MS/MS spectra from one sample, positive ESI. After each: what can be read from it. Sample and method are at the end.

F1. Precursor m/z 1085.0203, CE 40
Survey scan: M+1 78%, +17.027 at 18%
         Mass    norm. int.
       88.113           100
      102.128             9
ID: Ion formula probably C70H134NO6+. Elutes at 727 s.

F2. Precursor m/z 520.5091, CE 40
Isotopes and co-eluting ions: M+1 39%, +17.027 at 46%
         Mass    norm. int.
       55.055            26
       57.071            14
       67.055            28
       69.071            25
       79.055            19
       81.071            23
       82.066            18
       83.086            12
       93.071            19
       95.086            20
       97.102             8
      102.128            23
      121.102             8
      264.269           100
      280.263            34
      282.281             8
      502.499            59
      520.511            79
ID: The ion is C34H66NO2+. Elutes at 726 s.
Peak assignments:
  55.055 C4H7+
  57.071 C4H9+
  67.055 C5H7+
  69.071 C5H9+
  79.055 C6H7+
  81.071 C6H9+
  82.066 C5H8N+
  83.086 C6H11+
  93.071 C7H9+
  95.086 C7H11+
  97.102 C7H13+
  102.128 C6H16N+
  121.102 C9H13+
  282.281 C18H36NO+
  520.511 C34H66NO2+ precursor

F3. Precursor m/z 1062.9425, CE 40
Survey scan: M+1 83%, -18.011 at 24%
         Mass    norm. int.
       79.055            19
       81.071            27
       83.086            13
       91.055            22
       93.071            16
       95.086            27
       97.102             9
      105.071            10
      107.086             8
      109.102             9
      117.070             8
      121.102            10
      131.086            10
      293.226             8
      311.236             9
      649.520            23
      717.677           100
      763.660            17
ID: The ion is C69H124NO6+. Elutes at 721 s.

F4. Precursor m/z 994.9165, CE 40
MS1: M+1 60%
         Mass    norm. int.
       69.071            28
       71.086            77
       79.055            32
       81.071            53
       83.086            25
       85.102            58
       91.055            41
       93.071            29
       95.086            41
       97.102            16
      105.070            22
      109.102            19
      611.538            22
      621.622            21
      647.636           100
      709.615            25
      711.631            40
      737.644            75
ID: Ion formula probably C65H120NO5+. Elutes at 720 s.
Peak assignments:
  69.071 C5H9+
  71.086 C5H11+
  79.055 C6H7+
  81.071 C6H9+
  83.086 C6H11+
  85.102 C6H13+
  91.055 C7H7+
  93.071 C7H9+
  95.086 C7H11+
  97.102 C7H13+
  105.070 C8H9+
  109.102 C8H13+
  621.622 C41H81O3+
  647.636 C43H83O3+
  711.631 C47H83O4+

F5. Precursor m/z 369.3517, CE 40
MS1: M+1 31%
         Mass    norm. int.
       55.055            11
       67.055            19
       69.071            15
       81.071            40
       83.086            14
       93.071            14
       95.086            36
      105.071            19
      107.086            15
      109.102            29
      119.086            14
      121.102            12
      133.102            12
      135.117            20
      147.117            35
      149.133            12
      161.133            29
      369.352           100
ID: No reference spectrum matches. Formula: undetermined. By mass alone: 133.102 C10H13+, 121.102 C9H13+, 119.086 C9H11+, 109.102 C8H13+, 107.086 C8H11+, 105.071 C8H9+, 95.086 C7H11+, 93.071 C7H9+, 83.086 C6H11+, 81.071 C6H9+, 69.071 C5H9+, 67.055 C5H7+, 55.055 C4H7+. Elutes at 722 s.

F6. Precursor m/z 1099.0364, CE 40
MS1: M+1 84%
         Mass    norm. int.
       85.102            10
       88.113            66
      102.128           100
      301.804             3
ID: Ion formula probably C71H136NO6+. This scan alone may not settle the call. Elutes at 727 s.
Peak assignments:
  85.102 C6H13+

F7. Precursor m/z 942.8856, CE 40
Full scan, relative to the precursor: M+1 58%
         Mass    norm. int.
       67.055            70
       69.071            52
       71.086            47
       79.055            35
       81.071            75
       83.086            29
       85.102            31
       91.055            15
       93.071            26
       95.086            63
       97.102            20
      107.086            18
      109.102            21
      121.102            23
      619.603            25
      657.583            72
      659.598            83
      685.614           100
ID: Ion formula probably C61H116NO5+. Elutes at 719 s.
Peak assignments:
  67.055 C5H7+
  69.071 C5H9+
  71.086 C5H11+
  79.055 C6H7+
  81.071 C6H9+
  83.086 C6H11+
  85.102 C6H13+
  91.055 C7H7+
  93.071 C7H9+
  95.086 C7H11+
  97.102 C7H13+
  107.086 C8H11+
  109.102 C8H13+
  121.102 C9H13+

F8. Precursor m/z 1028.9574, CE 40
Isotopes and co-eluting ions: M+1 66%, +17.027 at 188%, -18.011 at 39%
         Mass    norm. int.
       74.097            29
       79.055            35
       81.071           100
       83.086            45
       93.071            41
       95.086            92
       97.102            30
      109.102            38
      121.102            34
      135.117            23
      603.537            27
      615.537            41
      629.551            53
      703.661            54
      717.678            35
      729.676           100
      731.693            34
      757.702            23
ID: Ion formula probably C66H126NO6+. Class: Glycerolipids. Elutes at 729 s.
Peak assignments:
  79.055 C6H7+
  81.071 C6H9+
  83.086 C6H11+
  93.071 C7H9+
  95.086 C7H11+
  97.102 C7H13+
  109.102 C8H13+
  121.102 C9H13+
  135.117 C10H15+
  603.537 C39H71O4+
  615.537 C40H71O4+

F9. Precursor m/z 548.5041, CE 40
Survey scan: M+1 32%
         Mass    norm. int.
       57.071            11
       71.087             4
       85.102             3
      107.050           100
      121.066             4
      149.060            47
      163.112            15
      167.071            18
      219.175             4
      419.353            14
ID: [M+NH4]+ of C35H62O3; probably Irganox 1076, CCCCCCCCCCCCCCCCCCOC(=O)CCc1cc(C(C)(C)C)c(O)c(C(C)(C)C)c1 or a near isomer. Class: Fatty Acyls. Elutes at 719 s.
Peak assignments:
  57.071 C4H9+
  107.050 C7H7O+
  149.060 C9H9O2+
  163.112 C11H15O+
  167.071 C9H11O3+
  219.175 C15H23O+
  419.353 C27H47O3+
Chance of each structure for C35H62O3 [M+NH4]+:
  Irganox 1076, CCCCCCCCCCCCCCCCCCOC(=O)CCc1cc(C(C)(C)C)c(O)c(C(C)(C)C)c1 (0.82)
  other (0.18)

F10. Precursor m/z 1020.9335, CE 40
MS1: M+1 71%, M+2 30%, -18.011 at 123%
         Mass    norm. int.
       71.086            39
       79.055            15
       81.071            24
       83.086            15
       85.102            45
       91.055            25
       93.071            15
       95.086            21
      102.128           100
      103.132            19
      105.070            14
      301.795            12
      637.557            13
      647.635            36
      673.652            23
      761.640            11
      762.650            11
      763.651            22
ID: Ion formula probably C67H122NO5+. Another ion of the same compound would help confirm this. Elutes at 719 s.
Peak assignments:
  71.086 C5H11+
  79.055 C6H7+
  81.071 C6H9+
  83.086 C6H11+
  85.102 C6H13+
  91.055 C7H7+
  93.071 C7H9+
  95.086 C7H11+
  102.128 C6H16N+
  105.070 C8H9+
  673.652 C45H85O3+
  763.651 C50H85NO4+•

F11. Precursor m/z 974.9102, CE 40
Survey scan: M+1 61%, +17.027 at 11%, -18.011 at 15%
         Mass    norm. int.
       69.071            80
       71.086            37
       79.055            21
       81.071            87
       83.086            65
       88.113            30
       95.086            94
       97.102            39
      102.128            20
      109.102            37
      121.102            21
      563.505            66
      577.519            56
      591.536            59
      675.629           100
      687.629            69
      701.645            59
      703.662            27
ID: The ion is C62H120NO6+. Elutes at 718 s.
Peak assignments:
  69.071 C5H9+
  71.086 C5H11+
  79.055 C6H7+
  81.071 C6H9+
  83.086 C6H11+
  95.086 C7H11+
  97.102 C7H13+
  109.102 C8H13+
  121.102 C9H13+
  703.662 C46H87O4+

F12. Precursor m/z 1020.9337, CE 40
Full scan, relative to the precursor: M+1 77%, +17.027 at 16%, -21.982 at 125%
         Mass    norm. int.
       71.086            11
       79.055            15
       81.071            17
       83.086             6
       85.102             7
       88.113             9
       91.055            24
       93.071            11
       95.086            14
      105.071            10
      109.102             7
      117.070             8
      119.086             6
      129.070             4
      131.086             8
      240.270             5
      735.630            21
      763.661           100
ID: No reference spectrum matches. Formula: undetermined. By mass alone: 131.086 C10H11+, 119.086 C9H11+, 117.070 C9H9+, 109.102 C8H13+, 105.071 C8H9+, 95.086 C7H11+, 93.071 C7H9+, 91.055 C7H7+, 88.113 C5H14N+, 85.102 C6H13+, 83.086 C6H11+, 81.071 C6H9+, 79.055 C6H7+, 71.086 C5H11+. Often a marker: 91.055 (benzyl or tropylium); isomers are possible. Elutes at 728 s.

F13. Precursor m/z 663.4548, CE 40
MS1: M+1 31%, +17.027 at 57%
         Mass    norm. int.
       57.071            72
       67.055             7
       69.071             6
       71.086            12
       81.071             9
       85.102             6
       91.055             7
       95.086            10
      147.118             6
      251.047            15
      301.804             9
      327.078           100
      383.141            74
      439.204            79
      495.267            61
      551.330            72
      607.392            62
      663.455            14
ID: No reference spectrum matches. Formula: undetermined. By mass alone: 147.118 C11H15+, 95.086 C7H11+, 91.055 C7H7+, 85.102 C6H13+, 81.071 C6H9+, 71.086 C5H11+, 69.071 C5H9+, 57.071 C4H9+. Elutes at 726 s.

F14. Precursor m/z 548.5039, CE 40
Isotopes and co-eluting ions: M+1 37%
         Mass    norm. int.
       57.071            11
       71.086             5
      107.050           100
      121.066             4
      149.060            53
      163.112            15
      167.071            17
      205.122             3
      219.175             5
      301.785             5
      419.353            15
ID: [M+NH4]+ of C35H62O3; probably Irganox 1076, CCCCCCCCCCCCCCCCCCOC(=O)CCc1cc(C(C)(C)C)c(O)c(C(C)(C)C)c1 or a near isomer. Class: Fatty Acyls. Elutes at 728 s.
Peak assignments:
  57.071 C4H9+
  71.086 C5H11+
  107.050 C7H7O+
  149.060 C9H9O2+
  163.112 C11H15O+
  167.071 C9H11O3+
  219.175 C15H23O+
Chance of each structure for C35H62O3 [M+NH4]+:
  Irganox 1076, CCCCCCCCCCCCCCCCCCOC(=O)CCc1cc(C(C)(C)C)c(O)c(C(C)(C)C)c1 (0.82)
  other (0.18)

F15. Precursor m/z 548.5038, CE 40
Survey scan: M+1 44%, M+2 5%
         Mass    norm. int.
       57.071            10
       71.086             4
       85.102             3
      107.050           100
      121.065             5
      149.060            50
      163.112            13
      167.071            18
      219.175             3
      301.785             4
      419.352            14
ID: [M+NH4]+ of C35H62O3; probably Irganox 1076, CCCCCCCCCCCCCCCCCCOC(=O)CCc1cc(C(C)(C)C)c(O)c(C(C)(C)C)c1 or a near isomer. Class: Fatty Acyls. Elutes at 723 s.
Peak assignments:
  57.071 C4H9+
  71.086 C5H11+
  107.050 C7H7O+
  121.065 C8H9O+
  149.060 C9H9O2+
  163.112 C11H15O+
  167.071 C9H11O3+
Chance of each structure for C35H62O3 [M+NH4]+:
  Irganox 1076, CCCCCCCCCCCCCCCCCCOC(=O)CCc1cc(C(C)(C)C)c(O)c(C(C)(C)C)c1 (0.82)
  other (0.18)

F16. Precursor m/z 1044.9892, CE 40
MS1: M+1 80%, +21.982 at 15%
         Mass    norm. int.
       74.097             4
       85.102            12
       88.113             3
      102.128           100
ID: Ion formula probably C67H130NO6+. Elutes at 718 s.
Peak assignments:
  85.102 C6H13+

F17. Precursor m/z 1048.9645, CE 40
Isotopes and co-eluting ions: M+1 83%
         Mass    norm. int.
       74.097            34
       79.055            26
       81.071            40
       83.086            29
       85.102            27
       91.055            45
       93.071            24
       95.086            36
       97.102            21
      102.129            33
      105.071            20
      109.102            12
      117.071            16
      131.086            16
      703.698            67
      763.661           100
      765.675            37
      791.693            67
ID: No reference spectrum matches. Formula: undetermined. By mass alone: 131.086 C10H11+, 117.071 C9H9+, 109.102 C8H13+, 105.071 C8H9+, 102.129 C6H16N+, 97.102 C7H13+, 95.086 C7H11+, 93.071 C7H9+, 91.055 C7H7+, 85.102 C6H13+, 83.086 C6H11+, 81.071 C6H9+, 79.055 C6H7+, 74.097 C4H12N+. Often a marker: 91.055 (benzyl or tropylium); isomers are possible. Elutes at 730 s.

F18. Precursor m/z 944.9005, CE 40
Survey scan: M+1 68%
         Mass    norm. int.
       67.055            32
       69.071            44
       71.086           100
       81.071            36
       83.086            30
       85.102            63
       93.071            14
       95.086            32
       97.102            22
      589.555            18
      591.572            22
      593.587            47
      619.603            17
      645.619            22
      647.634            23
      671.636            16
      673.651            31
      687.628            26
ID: Ion formula probably C61H118NO5+. Elutes at 724 s.
Peak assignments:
  67.055 C5H7+
  69.071 C5H9+
  71.086 C5H11+
  81.071 C6H9+
  83.086 C6H11+
  85.102 C6H13+
  93.071 C7H9+
  95.086 C7H11+
  97.102 C7H13+
  671.636 C45H83O3+

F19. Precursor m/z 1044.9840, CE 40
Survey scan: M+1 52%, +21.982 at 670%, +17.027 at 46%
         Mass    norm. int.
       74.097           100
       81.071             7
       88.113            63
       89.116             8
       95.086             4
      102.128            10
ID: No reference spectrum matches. Formula: undetermined. By mass alone: 102.128 C6H16N+, 88.113 C5H14N+, 81.071 C6H9+, 74.097 C4H12N+. Elutes at 726 s.

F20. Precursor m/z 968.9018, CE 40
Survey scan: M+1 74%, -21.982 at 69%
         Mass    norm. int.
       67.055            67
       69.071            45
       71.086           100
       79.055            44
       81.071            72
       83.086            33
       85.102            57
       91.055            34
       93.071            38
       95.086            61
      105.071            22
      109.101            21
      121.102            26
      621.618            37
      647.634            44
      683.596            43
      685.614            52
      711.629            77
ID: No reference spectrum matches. Formula: undetermined. By mass alone: 121.102 C9H13+, 109.101 C8H13+, 105.071 C8H9+, 95.086 C7H11+, 93.071 C7H9+, 91.055 C7H7+, 85.102 C6H13+, 83.086 C6H11+, 81.071 C6H9+, 79.055 C6H7+, 71.086 C5H11+, 69.071 C5H9+, 67.055 C5H7+. Often a marker: 91.055 (benzyl or tropylium); isomers are possible. Elutes at 719 s.

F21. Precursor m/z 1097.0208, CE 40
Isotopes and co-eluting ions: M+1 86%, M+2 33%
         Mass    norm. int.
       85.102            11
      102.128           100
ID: Ion formula probably C71H134NO6+. Elutes at 718 s.
Peak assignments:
  85.102 C6H13+

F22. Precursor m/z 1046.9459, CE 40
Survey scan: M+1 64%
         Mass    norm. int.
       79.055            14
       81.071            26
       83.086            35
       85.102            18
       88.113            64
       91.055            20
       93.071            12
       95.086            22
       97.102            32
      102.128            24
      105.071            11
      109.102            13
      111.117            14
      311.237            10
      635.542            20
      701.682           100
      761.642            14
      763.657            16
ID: Ion formula probably C69H124NO5+. Elutes at 721 s.
Peak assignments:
  79.055 C6H7+
  81.071 C6H9+
  83.086 C6H11+
  85.102 C6H13+
  91.055 C7H7+
  93.071 C7H9+
  95.086 C7H11+
  97.102 C7H13+
  105.071 C8H9+
  109.102 C8H13+
  111.117 C8H15+
  635.542 C43H71O3+

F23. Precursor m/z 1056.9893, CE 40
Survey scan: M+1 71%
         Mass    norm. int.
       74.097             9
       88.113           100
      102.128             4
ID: Ion formula probably C68H130NO6+. This scan alone may not settle the call. Elutes at 720 s.

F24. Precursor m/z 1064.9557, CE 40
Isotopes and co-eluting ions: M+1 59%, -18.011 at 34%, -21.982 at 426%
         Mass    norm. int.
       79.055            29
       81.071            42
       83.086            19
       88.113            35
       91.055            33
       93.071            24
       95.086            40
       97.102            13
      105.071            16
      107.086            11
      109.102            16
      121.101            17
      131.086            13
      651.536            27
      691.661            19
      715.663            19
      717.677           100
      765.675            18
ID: Ion formula probably C69H126NO6+. This scan alone may not settle the call. Elutes at 725 s.
Peak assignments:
  79.055 C6H7+
  81.071 C6H9+
  83.086 C6H11+
  91.055 C7H7+
  93.071 C7H9+
  95.086 C7H11+
  97.102 C7H13+
  105.071 C8H9+
  107.086 C8H11+
  109.102 C8H13+
  121.101 C9H13+
  131.086 C10H11+
  715.663 C47H87O4+

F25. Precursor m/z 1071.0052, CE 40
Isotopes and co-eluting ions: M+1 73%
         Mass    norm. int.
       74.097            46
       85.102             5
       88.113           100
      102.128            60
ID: Ion formula probably C69H132NO6+. Elutes at 722 s.
Peak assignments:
  85.102 C6H13+

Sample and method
Organism or sample type: Homo sapiens; Rickettsia parkeri
Mass spectrometer: Thermo Q Exactive HF hybrid Orbitrap
Time: 4 days
Strain: A549
Material: A549 cells
Treatment: Rickettsia parkeri infection
Title: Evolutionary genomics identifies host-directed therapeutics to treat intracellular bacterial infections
